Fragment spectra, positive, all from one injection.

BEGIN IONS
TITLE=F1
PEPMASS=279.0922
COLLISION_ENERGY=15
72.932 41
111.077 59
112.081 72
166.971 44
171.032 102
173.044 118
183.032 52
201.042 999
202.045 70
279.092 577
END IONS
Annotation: C18H15OP, seen as [M+H]+; assigned to Triphenylphosphine oxide, O=P(c1ccccc1)(c1ccccc1)c1ccccc1. Much of the strong signal is not assigned to this ion. Retention time: 13.6 min.

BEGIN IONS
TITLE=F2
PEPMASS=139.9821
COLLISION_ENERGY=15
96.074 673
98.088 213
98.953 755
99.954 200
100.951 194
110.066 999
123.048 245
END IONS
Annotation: Reads as inorganic or metal-containing ion. This scan alone may not settle the call. Retention time: 13.6 min.

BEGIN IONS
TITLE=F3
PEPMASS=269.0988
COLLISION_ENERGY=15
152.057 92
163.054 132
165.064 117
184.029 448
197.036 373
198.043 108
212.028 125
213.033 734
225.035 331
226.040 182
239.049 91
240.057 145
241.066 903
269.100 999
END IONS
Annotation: Composition C17H17OS+; not identified further. This scan alone may not settle the call. Retention time: 13.6 min.

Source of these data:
MS platform: Waters SYNAPT G2-S
